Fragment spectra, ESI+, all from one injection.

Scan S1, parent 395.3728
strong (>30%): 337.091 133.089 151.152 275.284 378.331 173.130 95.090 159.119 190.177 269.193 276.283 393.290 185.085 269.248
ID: No confident formula. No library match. RT 9.0 min.

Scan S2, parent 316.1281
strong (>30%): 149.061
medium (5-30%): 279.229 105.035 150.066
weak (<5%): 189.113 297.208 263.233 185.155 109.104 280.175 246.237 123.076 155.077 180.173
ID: Formula candidates: C16H18N3O4+, score 0.40. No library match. RT 5.1 min.

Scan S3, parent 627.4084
strong (>30%): 325.197 326.195
medium (5-30%): 325.142 445.357 [C25H49O6+ (C7H11NaO4 lost)] 611.457 339.122 463.378 110.967 97.104 171.050 [C4H11O7+] 327.201 245.118 [C15H17O3+] 133.092 105.038
ID: [2M+Na]+ of C16H30O5; best candidate, uncertain: dibutyl 2-butoxybutanedioate, CCCCOC(=O)CC(OCCCC)C(=O)OCCCC. Another ion of the same compound would help confirm this. Estimated probability 0.66. RT 6.7 min.

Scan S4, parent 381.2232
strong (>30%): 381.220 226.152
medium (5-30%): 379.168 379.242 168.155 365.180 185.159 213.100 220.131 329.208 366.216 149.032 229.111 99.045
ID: No confident formula. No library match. RT 4.6 min.

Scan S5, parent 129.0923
strong (>30%): 129.090 [C7H13O2+ precursor]
medium (5-30%): 111.082 [C7H11O+ (H2O lost)] 83.086 [C6H11+ (CH2O2 lost)] 84.093 110.973
ID: C7H13O2+; most likely C7H12O2 as [M+H]+. No structure assigned. Class: Lactones. Estimated probability 0.90. RT 2.1 min.
Ranked candidates for C7H12O2 [M+H]+: 16% 5-propyloxolan-2-one, CCCC1CCC(=O)O1; 6% CC1CCC(=O)OC1C; 3% 3-Methyl-2-hexenoic acid, CCCC(C)=CC(=O)O; 75% not listed

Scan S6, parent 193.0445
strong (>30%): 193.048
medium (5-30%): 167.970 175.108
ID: Tentative composition C8H10NaO4+. Another ion of the same compound would help confirm this. RT 1.3 min.

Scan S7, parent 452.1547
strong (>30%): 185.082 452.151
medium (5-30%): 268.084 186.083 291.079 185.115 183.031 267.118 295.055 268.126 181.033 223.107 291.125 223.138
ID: No confident formula. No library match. RT 3.0 min.

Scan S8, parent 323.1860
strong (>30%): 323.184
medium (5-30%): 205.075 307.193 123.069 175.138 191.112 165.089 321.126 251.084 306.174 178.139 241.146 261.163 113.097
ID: Tentative composition C18H27O5+. A better scan would help confirm this. RT 4.7 min.

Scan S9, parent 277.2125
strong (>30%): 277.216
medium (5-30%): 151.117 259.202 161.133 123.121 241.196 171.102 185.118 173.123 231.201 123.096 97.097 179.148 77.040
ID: Tentative composition C18H29O2+. A better scan would help confirm this. RT 6.1 min.

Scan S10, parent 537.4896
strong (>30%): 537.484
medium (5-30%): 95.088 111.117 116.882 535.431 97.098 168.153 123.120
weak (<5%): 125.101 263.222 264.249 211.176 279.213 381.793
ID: By mass alone: 111.117 C8H15+. No confident formula. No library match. RT 9.4 min.

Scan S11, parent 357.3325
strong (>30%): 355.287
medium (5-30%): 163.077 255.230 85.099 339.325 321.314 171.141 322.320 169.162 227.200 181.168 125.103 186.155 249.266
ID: Tentative composition C22H45O3+. A better scan would help confirm this. Much of the strong signal is not assigned to this ion. RT 7.6 min.

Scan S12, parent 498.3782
strong (>30%): 498.379 [C28H52NO6+ precursor] 236.147 [C10H22NO5+]
medium (5-30%): 480.370 [C28H50NO5+ (H2O lost)] 261.112 [C15H17O4+] 237.150
weak (<5%): 496.338 280.236 337.097 333.105 481.376 231.138 [C15H19O2+] 361.108 189.060 125.135
ID: Tentative composition C28H52NO6+. Estimated probability 0.58. RT 5.9 min.

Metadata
Organism or sample type: Homo sapiens
Instrument: maXis
Clinical group: deceased
Method: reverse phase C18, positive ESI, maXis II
Treatment: decomposition of donor body outdoors
Extract: 80% methanol
Material: skin swab
Study: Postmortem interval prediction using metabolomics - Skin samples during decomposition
